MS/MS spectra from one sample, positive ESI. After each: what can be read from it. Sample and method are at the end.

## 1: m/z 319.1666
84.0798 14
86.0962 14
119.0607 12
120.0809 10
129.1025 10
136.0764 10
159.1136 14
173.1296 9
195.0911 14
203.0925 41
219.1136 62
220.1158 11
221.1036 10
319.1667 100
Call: Small ions: 86.0962 C5H12N+, 84.0798 C5H10N+. Commonly read as 86.0962 (leucine or isoleucine immonium), 84.0798 (lysine or pipecolate immonium), though other structures fit. It comes off at 2.4 min.

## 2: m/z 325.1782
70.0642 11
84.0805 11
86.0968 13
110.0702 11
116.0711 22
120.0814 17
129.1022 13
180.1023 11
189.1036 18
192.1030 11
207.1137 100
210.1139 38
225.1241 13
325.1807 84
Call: Ranked ion formulas (unconfirmed): C16H25N2O5+ (92% of fragment height). Top candidate: [M+H]+ of C16H24N2O5. If C16H25N2O5+: main product ions: 225.1241 C11H17N2O3+, 210.1139 C11H16NO3+, 207.1137 C11H15N2O2+, 192.1030 C11H14NO2+, 189.1036 C11H13N2O+, 180.1023 C10H14NO2+, 129.1022 C6H13N2O+, 120.0814 C8H10N+, 116.0711 C5H10NO2+, 86.0968 C5H12N+, 84.0805 C5H10N+, 70.0642 C4H8N+. It comes off at 2.3 min.

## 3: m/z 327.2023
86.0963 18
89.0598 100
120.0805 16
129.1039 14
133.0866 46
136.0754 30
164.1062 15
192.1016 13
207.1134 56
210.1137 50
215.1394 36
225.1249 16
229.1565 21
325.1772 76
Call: Small ions: 129.1039 C6H13N2O+, 89.0598 C4H9O2+, 86.0963 C5H12N+. Commonly read as 89.0598 (polyethylene glycol unit), 86.0963 (leucine or isoleucine immonium), though other structures fit. It comes off at 2.5 min.

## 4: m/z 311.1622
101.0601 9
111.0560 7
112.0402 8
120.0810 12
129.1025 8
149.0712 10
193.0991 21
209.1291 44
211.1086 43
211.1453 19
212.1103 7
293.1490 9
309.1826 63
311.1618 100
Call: Small ions: 120.0810 C8H10N+, 112.0402 C5H6NO2+, 111.0560 C5H7N2O+. Commonly read as 120.0810 (phenylalanine immonium), though other structures fit. It comes off at 2.4 min.

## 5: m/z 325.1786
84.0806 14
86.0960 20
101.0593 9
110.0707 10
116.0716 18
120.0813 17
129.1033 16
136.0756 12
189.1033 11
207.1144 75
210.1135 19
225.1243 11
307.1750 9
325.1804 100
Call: Small ions: 120.0813 C8H10N+, 116.0716 C5H10NO2+, 86.0960 C5H12N+, 84.0806 C5H10N+. Commonly read as 120.0813 (phenylalanine immonium), 86.0960 (leucine or isoleucine immonium), 84.0806 (lysine or pipecolate immonium), though other structures fit. It comes off at 2.3 min.

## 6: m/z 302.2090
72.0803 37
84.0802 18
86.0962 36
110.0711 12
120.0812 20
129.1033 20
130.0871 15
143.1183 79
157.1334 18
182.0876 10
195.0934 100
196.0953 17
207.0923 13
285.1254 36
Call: Ion C14H28N3O4+, likely [M+H]+ of C14H27N3O4; structure open. This scan alone may not settle the call. It comes off at 2.3 min.
Peak assignments: 157.1334 C8H17N2O+; 143.1183 C7H15N2O+; 130.0871 C6H12NO2+; 129.1033 C6H13N2O+; 120.0812 C8H10N+; 110.0711 C5H8N3+; 86.0962 C5H12N+; 84.0802 C5H10N+; 72.0803 C4H10N+
Structure candidates for C14H27N3O4 [M+H]+, most likely first: Ala-Leu-Val, CC(C)CC(NC(=O)C(C)N)C(=O)NC(C(=O)O)C(C)C, p=0.10; Ala-Ile-Val, CCC(C)C(NC(=O)C(C)N)C(=O)NC(C(=O)O)C(C)C, p=0.09; something else, p=0.81

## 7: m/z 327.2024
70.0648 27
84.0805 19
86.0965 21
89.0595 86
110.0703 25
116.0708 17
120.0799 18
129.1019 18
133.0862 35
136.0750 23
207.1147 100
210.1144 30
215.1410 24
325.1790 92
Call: Small ions: 116.0708 C5H10NO2+, 89.0595 C4H9O2+, 86.0965 C5H12N+, 84.0805 C5H10N+, 70.0648 C4H8N+. Commonly read as 89.0595 (polyethylene glycol unit), 86.0965 (leucine or isoleucine immonium), 84.0805 (lysine or pipecolate immonium), though other structures fit. It comes off at 2.4 min.

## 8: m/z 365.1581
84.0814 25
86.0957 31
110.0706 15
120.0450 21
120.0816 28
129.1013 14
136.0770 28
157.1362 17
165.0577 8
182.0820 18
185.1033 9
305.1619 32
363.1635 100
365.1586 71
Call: Small ions: 136.0770 C8H10NO+, 120.0816 C8H10N+, 86.0957 C5H12N+, 84.0814 C5H10N+. Commonly read as 136.0770 (tyrosine immonium), 120.0816 (phenylalanine immonium), 86.0957 (leucine or isoleucine immonium), though other structures fit. It comes off at 2.5 min.

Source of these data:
Sample origin: Homo sapiens
MS platform: maXis
Study design: NIST research grade test materials of homogenized human fecal material from vegan and omnivore donors, in lyophilized and aqueous forms, were analysed by LC-MS in positive mode. Each sample was run in triplicate injections alongside blanks and pooled QC mixes.
Method: positive polarity, maXis Q-TOF
Material: homogenized human fecal material
Dataset: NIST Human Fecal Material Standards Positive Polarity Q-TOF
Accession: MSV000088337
